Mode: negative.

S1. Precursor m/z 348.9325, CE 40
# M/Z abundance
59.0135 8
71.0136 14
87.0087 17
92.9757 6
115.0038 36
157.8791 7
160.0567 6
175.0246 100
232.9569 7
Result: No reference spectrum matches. No formula scored well. tR 499 s.

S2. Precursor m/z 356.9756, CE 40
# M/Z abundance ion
83.0136 26 C4H3O2-
111.0084 22 C5H3O3-
139.0039 36
157.0134 18
180.9438 14
198.9542 53
201.0203 24
216.9806 12
304.2725 13
338.9648 100 C13H9O5P2S- loss of H2O
Result: Tentative composition C13H11O6P2S-. (p = 0.88). tR 499 s.

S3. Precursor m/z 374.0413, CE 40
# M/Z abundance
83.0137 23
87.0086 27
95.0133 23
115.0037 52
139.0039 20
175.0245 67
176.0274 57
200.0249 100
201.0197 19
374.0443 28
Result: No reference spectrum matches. Candidate ion formulas, none certain: C16H12ClF3NO4- 0.10. tR 499 s.

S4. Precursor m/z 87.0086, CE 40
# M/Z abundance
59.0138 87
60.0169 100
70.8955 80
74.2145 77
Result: Likely formula C3H4O3 ([M-H]-, ion C3H3O3-). Some main peaks are unassigned, so the spectrum may be mixed. tR 500 s.

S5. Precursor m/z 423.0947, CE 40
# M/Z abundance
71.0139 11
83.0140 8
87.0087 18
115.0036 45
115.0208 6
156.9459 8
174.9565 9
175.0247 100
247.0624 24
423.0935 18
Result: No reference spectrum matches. No formula scored well. Neutral losses: C6H8O6 to 247.0624. tR 500 s.

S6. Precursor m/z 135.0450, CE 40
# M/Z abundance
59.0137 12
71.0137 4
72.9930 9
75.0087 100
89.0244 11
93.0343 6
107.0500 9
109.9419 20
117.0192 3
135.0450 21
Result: Likely formula C8H8O2 ([M-H]-, ion C8H7O2-). Some main peaks are unassigned, so the spectrum may be mixed. The spectrum may be mixed. tR 500 s.

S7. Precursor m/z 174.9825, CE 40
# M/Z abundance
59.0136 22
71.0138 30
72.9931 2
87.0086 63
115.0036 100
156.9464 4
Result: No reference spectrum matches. No formula scored well. The spectrum may be mixed. tR 501 s.

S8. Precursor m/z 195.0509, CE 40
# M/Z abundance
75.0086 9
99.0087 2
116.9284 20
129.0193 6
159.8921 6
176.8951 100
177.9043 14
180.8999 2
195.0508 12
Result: Tentative composition C6H11O7-. The spectrum may be mixed. tR 501 s.

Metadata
Instrument: Thermo Q Exactive HF-X Orbitrap
Study design: Untargeted metabolomics of mouse cortex and hippocampus compares normal daily sleep, rebound sleep after gentle sleep deprivation, and sickness sleep after LPS injection. All samples were collected at the same time of day to remove circadian effects.
Method: data-dependent MS/MS, negative mode
Run type: pooled QC
Run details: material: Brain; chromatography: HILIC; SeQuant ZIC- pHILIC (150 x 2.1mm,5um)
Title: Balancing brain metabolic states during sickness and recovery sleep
